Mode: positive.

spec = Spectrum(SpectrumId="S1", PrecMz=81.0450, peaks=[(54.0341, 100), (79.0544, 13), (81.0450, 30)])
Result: Ion formula probably C4H5N2+. This scan alone may not settle the call. Observed at 873 s.
Annotated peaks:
  54.0341 C3H4N+ (HCN lost)
  81.0450 precursor
Ranked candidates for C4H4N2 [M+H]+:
  Pyrazine, c1cnccn1 (23%)
  Pyrimidine, c1cncnc1 (13%)
  Pyridazine, c1ccnnc1 (4%)
  not listed (60%)

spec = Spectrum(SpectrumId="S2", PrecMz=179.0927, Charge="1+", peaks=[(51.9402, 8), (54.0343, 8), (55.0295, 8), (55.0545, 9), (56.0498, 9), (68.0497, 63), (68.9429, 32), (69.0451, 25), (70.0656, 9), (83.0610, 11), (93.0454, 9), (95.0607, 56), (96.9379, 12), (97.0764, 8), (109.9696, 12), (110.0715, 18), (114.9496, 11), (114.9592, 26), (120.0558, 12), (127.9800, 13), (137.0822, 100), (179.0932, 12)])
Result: Likely formula C8H10N4O ([M+H]+, ion C8H11N4O+). Observed at 873 s.
Annotated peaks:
  54.0343 C3H4N+ (C5H7N3O lost)
  55.0295 C2H3N2+ (C6H8N2O lost)
  55.0545 C4H7+ (C4H4N4O lost)
  56.0498 C3H6N+ (C5H5N3O lost)
  68.0497 C4H6N+ (C4H5N3O lost)
  69.0451 C3H5N2+ (C5H6N2O lost)
  70.0656 C4H8N+ (C4H3N3O lost)
  83.0610 C4H7N2+ (C4H4N2O lost)
  93.0454 C5H5N2+ (C3H6N2O lost)
  95.0607 C5H7N2+ (C3H4N2O lost)
  97.0764 C5H9N2+ (C3H2N2O lost)
  110.0715 C5H8N3+ (C3H3NO lost)
  120.0558 C6H6N3+ (C2H5NO lost)
  137.0822 C6H9N4+ (C2H2O lost)
  179.0932 precursor

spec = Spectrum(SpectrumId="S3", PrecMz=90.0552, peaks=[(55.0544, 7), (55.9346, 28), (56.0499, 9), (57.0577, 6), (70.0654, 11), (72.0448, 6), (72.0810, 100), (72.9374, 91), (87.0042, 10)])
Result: Ion formula probably C3H8NO2+. Much of the strong signal is not assigned to this ion. Observed at 875 s.

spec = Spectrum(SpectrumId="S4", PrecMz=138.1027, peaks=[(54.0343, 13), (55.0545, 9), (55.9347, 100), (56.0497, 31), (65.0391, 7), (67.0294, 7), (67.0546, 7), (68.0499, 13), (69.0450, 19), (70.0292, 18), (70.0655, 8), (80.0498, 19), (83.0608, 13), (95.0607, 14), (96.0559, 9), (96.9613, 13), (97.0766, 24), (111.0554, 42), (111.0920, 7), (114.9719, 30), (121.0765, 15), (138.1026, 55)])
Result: Ion formula C7H12N3+; adduct and structure open. Observed at 877 s.

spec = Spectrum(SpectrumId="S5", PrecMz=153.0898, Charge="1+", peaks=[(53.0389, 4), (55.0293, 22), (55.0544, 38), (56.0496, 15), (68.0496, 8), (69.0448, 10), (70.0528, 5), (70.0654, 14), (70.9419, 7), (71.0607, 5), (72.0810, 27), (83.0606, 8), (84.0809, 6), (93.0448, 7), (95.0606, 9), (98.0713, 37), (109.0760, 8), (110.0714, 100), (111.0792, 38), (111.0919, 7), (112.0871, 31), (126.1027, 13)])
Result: Precursor loses C2H2O to 111.0792. Low-mass fragments fit 112.0871 C5H10N3+, 111.0919 C6H11N2+, 110.0714 C5H8N3+, 109.0760 C6H9N2+, 98.0713 C4H8N3+, 95.0606 C5H7N2+, 93.0448 C5H5N2+, 84.0809 C5H10N+, 83.0606 C4H7N2+, 72.0810 C4H10N+, 55.0544 C4H7+. Observed at 879 s.

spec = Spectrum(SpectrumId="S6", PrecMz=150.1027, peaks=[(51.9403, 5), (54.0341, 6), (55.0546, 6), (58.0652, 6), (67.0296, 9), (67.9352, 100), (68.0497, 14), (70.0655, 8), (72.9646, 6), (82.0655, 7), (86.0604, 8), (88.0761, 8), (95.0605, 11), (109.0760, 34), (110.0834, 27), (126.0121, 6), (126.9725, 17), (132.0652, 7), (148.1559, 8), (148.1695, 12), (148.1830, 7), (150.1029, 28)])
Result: Ion formula C8H12N3+; adduct and structure open. Much of the strong signal is not assigned to this ion. Observed at 883 s.

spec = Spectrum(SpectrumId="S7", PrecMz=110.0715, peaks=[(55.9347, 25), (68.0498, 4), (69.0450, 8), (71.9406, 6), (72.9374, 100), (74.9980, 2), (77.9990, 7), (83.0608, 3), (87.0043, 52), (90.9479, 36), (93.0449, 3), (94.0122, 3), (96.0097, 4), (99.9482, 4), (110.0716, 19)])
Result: Ion formula C5H8N3+; adduct and structure open. Possibly formed in the source. Much of the strong signal is not assigned to this ion. Observed at 884 s.

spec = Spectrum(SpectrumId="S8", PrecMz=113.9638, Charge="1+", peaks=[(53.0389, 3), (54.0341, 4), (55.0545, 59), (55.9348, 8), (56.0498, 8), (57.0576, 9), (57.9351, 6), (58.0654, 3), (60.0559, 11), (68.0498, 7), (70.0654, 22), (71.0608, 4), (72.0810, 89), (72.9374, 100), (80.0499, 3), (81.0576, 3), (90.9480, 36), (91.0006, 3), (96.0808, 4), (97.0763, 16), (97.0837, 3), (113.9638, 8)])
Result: Probably not a sample metabolite as such: iron adduct ion, FeC2H4NO+. Observed at 885 s.

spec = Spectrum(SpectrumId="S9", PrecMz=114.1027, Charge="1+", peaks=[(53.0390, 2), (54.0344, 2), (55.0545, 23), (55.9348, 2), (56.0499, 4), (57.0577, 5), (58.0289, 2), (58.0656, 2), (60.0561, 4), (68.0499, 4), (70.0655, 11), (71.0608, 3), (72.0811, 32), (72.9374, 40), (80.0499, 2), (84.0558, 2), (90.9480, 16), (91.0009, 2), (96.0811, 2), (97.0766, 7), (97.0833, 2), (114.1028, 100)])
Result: Ion formula probably C5H12N3+. Observed at 886 s.
Annotated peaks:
  53.0390 C4H5+ (CH7N3 lost)
  54.0344 C3H4N+ (C2H8N2 lost)
  55.0545 C4H7+ (CH5N3 lost)
  56.0499 C3H6N+ (C2H6N2 lost)
  58.0656 C3H8N+ (C2H4N2 lost)
  68.0499 C4H6N+ (CH6N2 lost)
  70.0655 C4H8N+ (CH4N2 lost)
  71.0608 C3H7N2+ (C2H5N lost)
  72.0811 C4H10N+ (CH2N2 lost)
  97.0766 C5H9N2+ (NH3 lost)
  114.1028 precursor
Ranked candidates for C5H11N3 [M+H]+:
  4,5-dimethyl-4,5-dihydro-1H-imidazol-2-amine, CC1N=C(N)NC1C (15%)
  2-(2-methylprop-1-enyl)guanidine, CC(C)=CN=C(N)N (10%)
  pyrrolidine-1-carboximidamide, N=C(N)N1CCCC1 (3%)
  not listed (72%)

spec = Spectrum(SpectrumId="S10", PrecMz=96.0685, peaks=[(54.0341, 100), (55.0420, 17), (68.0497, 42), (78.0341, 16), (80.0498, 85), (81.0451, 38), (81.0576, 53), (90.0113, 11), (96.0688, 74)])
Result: Low-mass fragments fit 81.0451 C4H5N2+, 80.0498 C5H6N+, 68.0497 C4H6N+, 54.0341 C3H4N+. Observed at 890 s.

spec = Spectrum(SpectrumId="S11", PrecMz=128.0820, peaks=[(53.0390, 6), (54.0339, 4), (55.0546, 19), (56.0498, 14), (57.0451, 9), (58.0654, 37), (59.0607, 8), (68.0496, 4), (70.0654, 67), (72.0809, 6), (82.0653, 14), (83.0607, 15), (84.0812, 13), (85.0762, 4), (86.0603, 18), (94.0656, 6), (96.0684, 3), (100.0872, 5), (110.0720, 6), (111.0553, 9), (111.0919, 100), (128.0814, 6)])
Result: Ion formula probably C5H10N3O+. Observed at 891 s.
Annotated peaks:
  53.0390 C4H5+ (CH5N3O lost)
  55.0546 C4H7+ (CH3N3O lost)
  56.0498 C3H6N+ (C2H4N2O lost)
  57.0451 C2H5N2+ (C3H5NO lost)
  58.0654 C3H8N+ (C2H2N2O lost)
  59.0607 C2H7N2+ (C3H3NO lost)
  68.0496 C4H6N+ (CH4N2O lost)
  70.0654 C4H8N+ (CH2N2O lost)
  72.0809 C4H10N+ (CN2O lost)
  83.0607 C4H7N2+ (CH3NO lost)
  85.0762 C4H9N2+ (HNCO lost)
  86.0603 C4H8NO+ (CH2N2 lost)
  100.0872 C4H10N3+ (CO lost)
  110.0720 C5H8N3+ (H2O lost)
  111.0553 C5H7N2O+ (NH3 lost)
  128.0814 precursor

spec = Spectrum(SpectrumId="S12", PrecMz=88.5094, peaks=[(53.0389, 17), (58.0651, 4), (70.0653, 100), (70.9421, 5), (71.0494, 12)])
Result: Not annotated. Observed at 892 s.

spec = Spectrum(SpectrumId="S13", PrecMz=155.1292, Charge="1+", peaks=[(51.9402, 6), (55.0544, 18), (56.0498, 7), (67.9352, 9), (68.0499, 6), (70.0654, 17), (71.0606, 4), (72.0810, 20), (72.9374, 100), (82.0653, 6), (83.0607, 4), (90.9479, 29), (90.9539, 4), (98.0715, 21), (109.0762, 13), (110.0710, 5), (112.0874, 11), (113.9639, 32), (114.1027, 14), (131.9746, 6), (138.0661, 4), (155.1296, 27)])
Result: Ion formula probably C7H15N4+. Much of the strong signal is not assigned to this ion. Observed at 894 s.

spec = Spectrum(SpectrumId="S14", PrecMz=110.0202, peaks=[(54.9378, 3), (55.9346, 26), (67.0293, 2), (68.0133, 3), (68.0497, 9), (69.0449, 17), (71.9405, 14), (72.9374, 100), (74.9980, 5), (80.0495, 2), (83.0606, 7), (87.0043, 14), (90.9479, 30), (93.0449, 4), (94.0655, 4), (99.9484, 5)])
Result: No confident match or formula. Observed at 894 s.

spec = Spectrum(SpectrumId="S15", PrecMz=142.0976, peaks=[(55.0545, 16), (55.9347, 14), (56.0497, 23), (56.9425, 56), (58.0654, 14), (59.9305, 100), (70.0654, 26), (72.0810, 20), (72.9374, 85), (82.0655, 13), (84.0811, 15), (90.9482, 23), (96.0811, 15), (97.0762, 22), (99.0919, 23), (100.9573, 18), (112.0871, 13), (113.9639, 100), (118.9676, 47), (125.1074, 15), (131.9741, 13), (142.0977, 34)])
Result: Likely formula C6H11N3O ([M+H]+, ion C6H12N3O+). Much of the strong signal is not assigned to this ion. Observed at 896 s.

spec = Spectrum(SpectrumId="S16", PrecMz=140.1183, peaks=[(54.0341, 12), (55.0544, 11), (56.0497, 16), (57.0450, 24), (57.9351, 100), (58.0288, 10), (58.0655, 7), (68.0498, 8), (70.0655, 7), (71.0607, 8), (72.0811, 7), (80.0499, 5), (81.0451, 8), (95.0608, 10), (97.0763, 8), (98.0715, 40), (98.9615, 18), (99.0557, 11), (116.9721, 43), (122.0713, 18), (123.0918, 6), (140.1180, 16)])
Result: Ion formula C7H14N3+; adduct and structure open. Much of the strong signal is not assigned to this ion. Observed at 896 s.

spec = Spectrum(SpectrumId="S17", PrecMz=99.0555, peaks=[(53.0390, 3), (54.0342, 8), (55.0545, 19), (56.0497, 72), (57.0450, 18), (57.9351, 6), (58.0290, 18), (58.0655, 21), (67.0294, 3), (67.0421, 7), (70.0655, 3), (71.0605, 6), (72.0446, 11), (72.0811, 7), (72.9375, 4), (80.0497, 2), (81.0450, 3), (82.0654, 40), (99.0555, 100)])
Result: Likely formula C4H6N2O ([M+H]+, ion C4H7N2O+). Observed at 898 s.
Annotated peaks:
  54.0342 C3H4N+ (CH3NO lost)
  56.0497 C3H6N+ (HNCO lost)
  57.0450 C2H5N2+ (C2H2O lost)
  58.0290 C2H4NO+ (C2H3N lost)
  71.0605 C3H7N2+ (CO lost)
  72.0446 C3H6NO+ (HCN lost)
  99.0555 precursor

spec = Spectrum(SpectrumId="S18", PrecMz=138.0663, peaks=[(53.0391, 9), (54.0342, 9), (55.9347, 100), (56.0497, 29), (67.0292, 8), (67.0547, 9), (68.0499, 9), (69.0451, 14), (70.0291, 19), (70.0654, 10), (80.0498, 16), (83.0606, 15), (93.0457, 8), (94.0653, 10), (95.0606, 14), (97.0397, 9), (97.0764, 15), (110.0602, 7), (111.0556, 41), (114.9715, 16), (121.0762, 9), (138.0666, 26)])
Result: Likely formula C6H7N3O ([M+H]+, ion C6H8N3O+). Observed at 899 s.
Annotated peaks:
  53.0391 C4H5+ (C2H3N3O lost)
  54.0342 C3H4N+ (C3H4N2O lost)
  56.0497 C3H6N+ (C3H2N2O lost)
  67.0292 C3H3N2+ (C3H5NO lost)
  67.0547 C5H7+ (CHN3O lost)
  68.0499 C4H6N+ (C2H2N2O lost)
  69.0451 C3H5N2+ (C3H3NO lost)
  70.0291 C3H4NO+ (C3H4N2 lost)
  70.0654 C4H8N+ (C2N2O lost)
  80.0498 C5H6N+ (CH2N2O lost)
  83.0606 C4H7N2+ (C2HNO lost)
  93.0457 C5H5N2+ (CH3NO lost)
  95.0606 C5H7N2+ (HNCO lost)
  97.0397 C4H5N2O+ (C2H3N lost)
  111.0556 C5H7N2O+ (HCN lost)
  138.0666 precursor

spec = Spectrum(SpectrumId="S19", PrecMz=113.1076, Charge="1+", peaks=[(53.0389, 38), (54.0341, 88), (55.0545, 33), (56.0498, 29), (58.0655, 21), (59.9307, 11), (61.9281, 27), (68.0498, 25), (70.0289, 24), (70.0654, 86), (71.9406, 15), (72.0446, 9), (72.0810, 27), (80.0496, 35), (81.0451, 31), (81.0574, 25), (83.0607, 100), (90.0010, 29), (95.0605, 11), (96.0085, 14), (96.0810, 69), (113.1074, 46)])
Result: Likely formula C6H12N2 ([M+H]+, ion C6H13N2+). Observed at 902 s.
Annotated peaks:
  53.0389 C4H5+ (C2H8N2 lost)
  54.0341 C3H4N+ (C3H9N lost)
  55.0545 C4H7+ (C2H6N2 lost)
  56.0498 C3H6N+ (C3H7N lost)
  58.0655 C3H8N+ (C3H5N lost)
  68.0498 C4H6N+ (C2H7N lost)
  70.0654 C4H8N+ (C2H5N lost)
  72.0810 C4H10N+ (C2H3N lost)
  83.0607 C4H7N2+ (C2H6 lost)
  96.0810 C6H10N+ (NH3 lost)
  113.1074 precursor

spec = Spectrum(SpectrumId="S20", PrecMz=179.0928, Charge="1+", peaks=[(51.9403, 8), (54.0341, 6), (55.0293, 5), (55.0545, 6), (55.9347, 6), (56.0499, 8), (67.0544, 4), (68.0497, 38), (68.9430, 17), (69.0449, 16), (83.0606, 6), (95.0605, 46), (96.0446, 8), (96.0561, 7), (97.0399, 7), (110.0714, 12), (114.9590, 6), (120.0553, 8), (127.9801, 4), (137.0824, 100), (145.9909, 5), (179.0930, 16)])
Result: Likely formula C8H10N4O ([M+H]+, ion C8H11N4O+). Observed at 902 s.
Annotated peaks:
  54.0341 C3H4N+ (C5H7N3O lost)
  55.0293 C2H3N2+ (C6H8N2O lost)
  55.0545 C4H7+ (C4H4N4O lost)
  56.0499 C3H6N+ (C5H5N3O lost)
  67.0544 C5H7+ (C3H4N4O lost)
  68.0497 C4H6N+ (C4H5N3O lost)
  69.0449 C3H5N2+ (C5H6N2O lost)
  83.0606 C4H7N2+ (C4H4N2O lost)
  95.0605 C5H7N2+ (C3H4N2O lost)
  96.0446 C5H6NO+ (C3H5N3 lost)
  96.0561 C4H6N3+ (C4H5NO lost)
  97.0399 C4H5N2O+ (C4H6N2 lost)
  110.0714 C5H8N3+ (C3H3NO lost)
  120.0553 C6H6N3+ (C2H5NO lost)
  137.0824 C6H9N4+ (C2H2O lost)
  179.0930 precursor

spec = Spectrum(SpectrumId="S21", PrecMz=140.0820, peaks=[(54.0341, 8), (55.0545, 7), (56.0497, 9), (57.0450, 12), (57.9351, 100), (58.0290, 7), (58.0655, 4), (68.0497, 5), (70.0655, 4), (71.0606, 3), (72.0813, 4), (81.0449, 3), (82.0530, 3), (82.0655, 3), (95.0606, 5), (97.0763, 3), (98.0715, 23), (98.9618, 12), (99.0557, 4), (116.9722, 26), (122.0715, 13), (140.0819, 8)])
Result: Likely formula C6H9N3O ([M+H]+, ion C6H10N3O+). Much of the strong signal is not assigned to this ion. Observed at 903 s.

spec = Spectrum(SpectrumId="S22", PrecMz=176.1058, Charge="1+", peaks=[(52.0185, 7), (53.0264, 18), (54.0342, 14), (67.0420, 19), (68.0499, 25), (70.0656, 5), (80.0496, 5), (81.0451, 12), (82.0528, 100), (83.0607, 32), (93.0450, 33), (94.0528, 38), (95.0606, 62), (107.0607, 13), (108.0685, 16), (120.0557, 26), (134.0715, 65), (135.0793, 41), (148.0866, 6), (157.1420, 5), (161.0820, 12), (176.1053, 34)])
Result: Low-mass fragments fit 134.0715 C7H8N3+, 120.0557 C6H6N3+, 107.0607 C6H7N2+, 80.0496 C5H6N+, 70.0656 C4H8N+, 68.0499 C4H6N+, 54.0342 C3H4N+, 52.0185 C3H2N+. Observed at 905 s.

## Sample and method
Instrument: Orbitrap Fusion Lumos
Preparation in this study: Orbitrap Fusion Lumos LC-MS/MS of authentic standards for comparison with mushroom extract.
Study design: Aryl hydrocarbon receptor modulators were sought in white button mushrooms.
This injection: material: 2,2-dithiobis(benzothiazole); run type: standard
Dataset: Isolation and Identification of Aryl Hydrocarbon Receptor Modulators in White Button Mushrooms (Agaricus bisporus)
Accession: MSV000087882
